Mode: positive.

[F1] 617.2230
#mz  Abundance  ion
97.0284  14  C5H5O2+
107.0491  12  C7H7O+
147.0440  18
151.0390  45  C8H7O3+
153.0547  34  C8H9O3+
167.0704  13  C9H11O3+
253.0856  17  C16H13O3+
267.1015  10  C17H15O3+
287.0908  13  C16H15O5+
311.0903  10  C18H15O5+
313.1064  19  C18H17O5+
327.1221  11  C19H19O5+
341.1021  57  C19H17O6+
342.1068  14
343.1175  15  C19H19O6+
355.1177  17  C20H19O6+
373.1283  100  C20H21O7+
374.1318  21
ID: C31H37O13+; most likely C31H36O13 as [M+H]+. No structure assigned. It comes off at 166 s.

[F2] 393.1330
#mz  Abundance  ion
95.0492  23  C6H7O+
97.0285  27  C5H5O2+
105.0335  67  C7H5O+
107.0492  35  C7H7O+
113.0597  28  C6H9O2+
123.0441  10  C7H7O2+
127.0390  36  C6H7O3+
147.0440  30
167.0340  34  C8H7O4+
179.0339  100  C9H7O4+
180.0370  9
185.0446  13  C8H9O5+
197.0444  64  C9H9O5+
229.0025  9
287.0910  64  C16H15O5+
288.0937  11
299.0908  42  C17H15O5+ (loss of C6H6O)
393.1347  21  precursor
ID: Tentatively methylphelligrin A, COc1cc2c(c(O)c1Cc1ccccc1O)C(=O)CC(c1ccc(O)cc1)O2 or a related isomer (C23H20O6, [M+H]+). Likely class: Diarylheptanoids. It comes off at 182 s.
Chance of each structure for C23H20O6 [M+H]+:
- COc1cc(O)c(Cc2ccccc2O)c(O)c1C(=O)C=Cc1ccc(O)cc1 0.17
- methylphelligrin A, COc1cc2c(c(O)c1Cc1ccccc1O)C(=O)CC(c1ccc(O)cc1)O2 0.14
- Methylphelligrin B, COc1cc(O)c2c(c1Cc1ccccc1O)OC(c1ccc(O)cc1)CC2=O 0.11
- COc1cc(O)c(Cc2ccccc2O)c2c1C(=O)CC(c1ccc(O)cc1)O2 (in silico) 0.10
- other 0.48

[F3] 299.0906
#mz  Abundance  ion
107.0492  8  C7H7O+
121.0285  5  C7H5O2+
143.1069  9
147.0444  2
149.0234  7  C8H5O3+
179.0340  100  C9H7O4+
180.0374  10
197.0445  89  C9H9O5+
198.0479  9
205.0497  12  C11H9O4+ (loss of C4H7NaO)
257.0811  3
299.0910  24  precursor
ID: C15H16NaO5+; most likely C15H16O5 as [M+Na]+. No structure assigned. This ion alone may not settle the call. It comes off at 197 s.

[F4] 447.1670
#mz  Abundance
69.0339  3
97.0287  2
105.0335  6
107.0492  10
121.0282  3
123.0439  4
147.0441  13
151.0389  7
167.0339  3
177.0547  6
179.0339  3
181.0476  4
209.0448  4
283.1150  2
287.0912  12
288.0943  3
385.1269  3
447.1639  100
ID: Fragments with one fitting formula: 69.0339 C4H5O+. It comes off at 160 s.

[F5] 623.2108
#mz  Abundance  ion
85.0285  6  C4H5O2+
97.0284  7  C5H5O2+
107.0490  4
115.0390  5  C5H7O3+
119.0491  5  C8H7O+
137.0599  4
147.0441  100
148.0474  9
151.0391  5  C8H7O3+
165.0546  4  C9H9O3+
167.0339  12  C8H7O4+
177.0548  3
209.0445  27  C10H9O5+
210.0481  3
287.0910  48  C16H15O5+
288.0942  8
291.0852  4  C15H15O6+
329.1014  4  C18H17O6+
ID: Ion formula probably C33H35O12+. It comes off at 165 s.

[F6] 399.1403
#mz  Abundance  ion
85.0284  3
97.0285  3
101.0596  3
105.0334  4  C7H5O+
107.0491  5  C7H7O+
119.0492  3
129.0546  2
147.0440  100
148.0473  11
165.0550  4
202.0598  16  C10H11NaO3+•
203.0652  2
309.0946  4  C13H18NaO7+ (loss of C7H6)
357.0069  3
375.0172  2
399.1417  99  precursor
ID: Ion formula probably C20H24NaO7+. This ion alone may not settle the call. It comes off at 152 s.

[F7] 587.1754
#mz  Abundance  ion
95.0492  16  C6H7O+
97.0285  13  C5H5O2+
105.0335  6  C7H5O+
107.0492  11  C7H7O+
109.0284  9  C6H5O2+
111.0441  17  C6H7O2+
121.0284  36  C7H5O2+
127.0390  8  C6H7O3+
139.0390  8  C7H7O3+
147.0441  83
148.0474  6
167.0340  21  C8H7O4+
209.0445  21  C10H9O5+
233.0445  10  C12H9O5+
275.0547  12  C14H11O6+
287.0910  100  C16H15O5+
288.0944  18
309.0965  6  C15H17O7+
ID: Ion formula probably C29H31O13+. It comes off at 202 s.

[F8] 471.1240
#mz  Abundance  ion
85.0285  5  C4H5O2+
97.0285  5  C5H5O2+
107.0491  3
131.0491  2
145.0284  10  C9H5O2+
147.0440  18
177.0546  97  C10H9O3+
178.0580  14
185.0420  22  C6H10NaO5+
189.0158  5  C8H6NaO4+
207.0263  2
309.0722  21  C16H14NaO5+
310.0752  3
339.1075  12
340.1107  3
351.0686  20  C14H16NaO9+
352.0725  3
471.1259  100  precursor
ID: [M+Na]+ of C22H24O10; probably O=C(C=Cc1ccc(O)c(O)c1)OCc1ccccc1OC1OC(CO)C(O)C(O)C1O or a near isomer. It comes off at 166 s.
Chance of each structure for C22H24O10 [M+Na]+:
- O=C(C=Cc1ccc(O)c(O)c1)OCc1ccccc1OC1OC(CO)C(O)C(O)C1O 0.32
- other 0.68

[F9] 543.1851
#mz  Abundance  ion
105.0335  7  C7H5O+
107.0491  18  C7H7O+
147.0440  13
165.0181  7  C8H5O4+
167.0340  25  C8H7O4+
183.0289  7  C8H7O5+
193.0495  40  C10H9O4+
199.0753  34  C13H11O2+
200.0786  4
213.0909  5  C14H13O2+
241.0861  5  C15H13O3+
285.0758  6  C16H13O5+
286.0789  6
380.1209  6  C20H21NaO6+•
381.1332  27
382.1364  7
397.1263  9  C20H22NaO7+
543.1839  100  precursor
ID: C26H32NaO11+; most likely C26H32O11 as [M+Na]+. No structure assigned. This ion alone may not settle the call. It comes off at 191 s.

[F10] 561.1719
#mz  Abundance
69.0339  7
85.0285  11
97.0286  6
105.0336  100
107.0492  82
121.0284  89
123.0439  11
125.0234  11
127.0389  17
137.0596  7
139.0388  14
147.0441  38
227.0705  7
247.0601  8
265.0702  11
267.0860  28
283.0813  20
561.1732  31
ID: Fragments with one fitting formula: 85.0285 C4H5O2+, 69.0339 C4H5O+. Formula candidates: C31H29O10+ 0.44; C26H29N2O12+ 0.31. It comes off at 195 s.

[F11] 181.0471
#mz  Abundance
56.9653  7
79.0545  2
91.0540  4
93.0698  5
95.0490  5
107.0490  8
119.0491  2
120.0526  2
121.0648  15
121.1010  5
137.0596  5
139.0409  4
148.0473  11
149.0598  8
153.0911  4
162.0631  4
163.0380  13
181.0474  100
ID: Fragments with one fitting formula: 79.0545 C6H7+. It comes off at 167 s.

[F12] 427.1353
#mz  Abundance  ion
69.0338  5  C4H5O+
85.0285  6  C4H5O2+
97.0284  10  C5H5O2+
105.0335  100  C7H5O+
106.0368  8
107.0491  4
123.0441  7  C7H7O2+
127.0389  8  C6H7O3+
145.0262  4
147.0440  5
153.0182  3
183.0269  4
217.0475  3
232.0706  56  C11H13NaO4+•
233.0748  9
266.0545  4
267.0862  3
427.1415  8  precursor
ID: Ion formula probably C21H24NaO8+. This ion alone may not settle the call. It comes off at 180 s.

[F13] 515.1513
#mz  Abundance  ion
85.0286  4  C4H5O2+
97.0285  3  C5H5O2+
105.0334  4  C7H5O+
107.0491  27  C7H7O+
137.0597  38  C8H9O2+
147.0440  27
149.0600  2  C9H9O2+
151.0389  3  C8H7O3+
167.0703  4  C9H11O3+
177.0547  7  C10H9O3+
206.0554  11  C9H11NaO4+•
207.0627  11  C9H12NaO4+
265.0856  3  C17H13O3+
285.1119  8  C17H17O4+
297.1118  4
331.0787  13  C15H16NaO7+
433.1646  2
515.1523  100  precursor
ID: Ion formula probably C24H28NaO11+. It comes off at 159 s.

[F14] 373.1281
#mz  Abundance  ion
107.0492  52  C7H7O+
111.0440  31  C6H7O2+
151.0390  80  C8H7O3+
153.0547  100  C8H9O3+
161.0597  32  C10H9O2+
167.0704  55  C9H11O3+
177.0547  39  C10H9O3+
178.0625  67  C10H10O3+•
179.0699  30  C10H11O3+
191.0701  28  C11H11O3+
196.0728  41  C10H12O4+•
203.0702  65  C12H11O3+
223.0754  25  C15H11O2+
283.0960  33  C17H15O4+ (loss of C3H6O3)
311.0907  63  C18H15O5+ (loss of C2H6O2)
341.1021  67  C19H17O6+ (loss of CH4O)
343.1176  26  C19H19O6+ (loss of CH2O)
373.1281  30  precursor
ID: C20H21O7+; most likely C20H20O7 as [M+H]+. No structure assigned. It comes off at 159 s.

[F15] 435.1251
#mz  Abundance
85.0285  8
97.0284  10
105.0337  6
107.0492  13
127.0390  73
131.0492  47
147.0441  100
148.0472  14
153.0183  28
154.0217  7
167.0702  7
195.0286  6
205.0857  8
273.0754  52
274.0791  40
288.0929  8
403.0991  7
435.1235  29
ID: Formula candidates: C16H23N2O12+ 0.53. If right, neutral C16H22N2O12, [M+H]+. Assuming C16H23N2O12+: fragment formulas: 403.0991 C15H19N2O11+, 288.0929 C8H18NO10+, 273.0754 C15H13O5+, 205.0857 C12H13O3+, 195.0286 C9H7O5+, 167.0702 C9H11O3+, 153.0183 C7H5O4+, 131.0492 C9H7O+, 127.0390 C6H7O3+, 107.0492 C7H7O+, 105.0337 C7H5O+, 97.0284 C5H5O2+, 85.0285 C4H5O2+. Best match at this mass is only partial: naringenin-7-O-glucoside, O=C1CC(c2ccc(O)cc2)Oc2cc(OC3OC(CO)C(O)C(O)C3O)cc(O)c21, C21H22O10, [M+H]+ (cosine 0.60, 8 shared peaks). It comes off at 160 s.

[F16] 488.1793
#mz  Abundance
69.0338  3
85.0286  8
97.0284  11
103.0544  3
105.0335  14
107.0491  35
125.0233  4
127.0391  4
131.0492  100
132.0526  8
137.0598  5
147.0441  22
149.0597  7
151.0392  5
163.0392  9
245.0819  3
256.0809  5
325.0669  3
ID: Fragments with one fitting formula: 85.0286 C4H5O2+. Formula candidates: C20H31N3O9P+ 0.11; C27H26N3O6+ 0.08. It comes off at 157 s.

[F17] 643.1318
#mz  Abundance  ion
85.0286  5  C4H5O2+
105.0336  22  C7H5O+
107.0491  8  C7H7O+
121.0285  13  C7H5O2+
123.0440  4  C7H7O2+
137.0598  5
145.0285  11
147.0441  28
151.0391  18
167.0703  5
177.0547  83
195.0649  4
219.1015  11
267.0852  4
321.0965  5
333.0627  100
334.0655  13
345.0978  4
ID: Tentatively Sulfadimethoxine, COc1cc(NS(=O)(=O)c2ccc(N)cc2)nc(OC)n1 or a related isomer (C12H14N4O4S, [2M+Na]+). This ion alone may not settle the call. It comes off at 187 s.

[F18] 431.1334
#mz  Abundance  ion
101.0597  12  C5H9O2+
105.0335  11  C7H5O+
107.0491  8  C7H7O+
121.0283  6  C7H5O2+
147.0440  42
179.0338  23  C9H7O4+
197.0444  12  C9H9O5+
205.0495  33  C11H9O4+
233.0444  100  C12H9O5+
234.0477  12
245.0448  8  C13H9O5+
263.0549  16  C13H11O6+
275.0545  17  C14H11O6+
293.0649  8  C14H13O7+
299.0906  17  C17H15O5+
353.1020  25  C20H17O6+ (loss of C2H6O3)
354.1052  6
365.1015  8  C21H17O6+ (loss of CH6O3)
ID: Ion formula probably C22H23O9+. It comes off at 152 s.

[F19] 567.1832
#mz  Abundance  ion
85.0286  38  C4H5O2+
97.0282  29  C5H5O2+
105.0336  56  C7H5O+
107.0492  85  C7H7O+
121.0648  21  C8H9O+
137.0595  23  C8H9O2+
147.0441  91
149.0598  57  C9H9O2+
151.0391  23  C8H7O3+
167.0704  31  C9H11O3+
175.0368  56  C8H8NaO3+
177.0546  76  C10H9O3+
181.0860  60  C10H13O3+
191.0701  56  C11H11O3+
209.0809  84  C11H13O4+
219.0633  22  C10H12NaO4+
273.0754  100  C15H13O5+
567.1827  64  precursor
ID: Ion formula probably C28H32NaO11+. This ion alone may not settle the call. It comes off at 157 s.

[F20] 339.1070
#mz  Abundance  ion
69.0338  3
97.0284  7  C5H5O2+
117.0333  2
145.0284  28  C9H5O2+
146.0317  3
177.0546  100  C10H9O3+
178.0579  12
339.1086  3  precursor
ID: Tentatively HY-N2723, COc1cc(C=CC(=O)OCC2OC(O)C(O)C(O)C2O)ccc1O or a related isomer (C16H20O9, [M+H-H2O]+). It comes off at 167 s.
Chance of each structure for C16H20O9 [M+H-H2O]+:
- HY-N2723, COc1cc(C=CC(=O)OCC2OC(O)C(O)C(O)C2O)ccc1O 0.19
- Feruloyl Hexoside, COc1cc(C=CC(=O)OC2OC(CO)C(O)C(O)C2O)ccc1O 0.14
- other 0.67

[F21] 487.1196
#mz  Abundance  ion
69.0338  3  C4H5O+
85.0285  5  C4H5O2+
97.0284  4  C5H5O2+
105.0334  4  C7H5O+
107.0491  18  C7H7O+
131.0491  37  C9H7O+
137.0596  3  C8H9O2+
147.0440  25
148.0474  8
183.0265  5  C6H8NaO5+
189.0156  3  C8H6NaO4+
201.0369  34  C6H10NaO6+
309.0720  14  C16H14NaO5+
332.0812  5
367.0635  14
469.1101  19  C22H22NaO10+ (loss of H2O)
470.1136  5
487.1208  100  precursor
ID: Ion formula probably C22H24NaO11+. It comes off at 164 s.

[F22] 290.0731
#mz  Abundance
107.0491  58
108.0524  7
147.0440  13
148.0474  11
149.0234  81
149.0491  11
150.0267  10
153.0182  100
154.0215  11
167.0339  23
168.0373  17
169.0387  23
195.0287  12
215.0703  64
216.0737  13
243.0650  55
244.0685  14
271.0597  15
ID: Reads as calcium adduct ion (CaC10H20NO4S+). It comes off at 169 s.

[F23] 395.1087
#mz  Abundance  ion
81.0336  12  C5H5O+
85.0285  5  C4H5O2+
97.0284  13  C5H5O2+
105.0335  100  C7H5O+
107.0491  10  C7H7O+
109.0284  18  C6H5O2+
123.0440  12  C7H7O2+
127.0389  16  C6H7O3+
179.0339  18  C9H7O4+
180.0372  13
197.0444  11  C9H9O5+
198.0478  7
249.0756  54  C13H13O5+
267.0860  16  C13H15O6+
287.0909  7
288.0944  15
300.0941  7
395.1097  18  precursor
ID: C20H20NaO7+; most likely C20H20O7 as [M+Na]+. No structure assigned. A better scan would help confirm this. It comes off at 193 s.

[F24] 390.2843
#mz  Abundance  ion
71.0859  9  C5H11+
105.0336  28  C7H5O+
107.0492  100  C7H7O+
108.0524  10
121.0287  9  C7H5O2+
123.0440  24  C7H7O2+
125.0235  10  C6H5O3+
131.0494  11  C9H7O+
135.0441  15  C8H7O2+
137.0598  20  C8H9O2+
149.0234  77  C8H5O3+
167.0339  10  C8H7O4+
167.0704  46  C9H11O3+
177.0545  14  C10H9O3+
181.0497  15  C9H9O4+
195.0285  10
285.0755  10
300.0984  14
ID: Ion formula probably C20H40NO6+. This ion alone may not settle the call. It comes off at 198 s.

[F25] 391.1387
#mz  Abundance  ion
105.0335  10  C7H5O+
107.0491  23  C7H7O+
137.0597  100  C8H9O2+
138.0629  8
149.0234  30  C8H5O3+
149.0598  17  C9H9O2+
151.0391  7  C8H7O3+
161.0598  26  C10H9O2+
213.0909  7  C14H13O2+
241.0861  8  C15H13O3+
253.0857  39  C16H13O3+
254.0897  7
273.1115  24  C16H17O4+
285.1113  21  C17H17O4+
311.0908  21  C18H15O5+ (loss of C2H8O3)
325.1063  8  C19H17O5+ (loss of CH6O3)
341.1020  13  C19H17O6+ (loss of CH6O2)
373.1286  8  C20H21O7+ (loss of H2O)
ID: C20H23O8+; most likely C20H22O8 as [M+H]+. No structure assigned. It comes off at 152 s.
Chance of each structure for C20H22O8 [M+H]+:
- COc1cc(C2Oc3c(OC)cc(C(=O)C(O)CO)cc3C2CO)ccc1O 0.14
- other 0.86

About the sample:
Organism or sample type: Mus musculus
MS platform: Q Exactive
Study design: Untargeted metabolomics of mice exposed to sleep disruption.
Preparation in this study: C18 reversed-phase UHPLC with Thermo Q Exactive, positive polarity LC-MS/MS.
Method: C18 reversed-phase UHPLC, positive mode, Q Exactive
Treatment: sleep disruption (group not specified)
Strain: C57BL/6N
Dataset: ONR MouseStudy
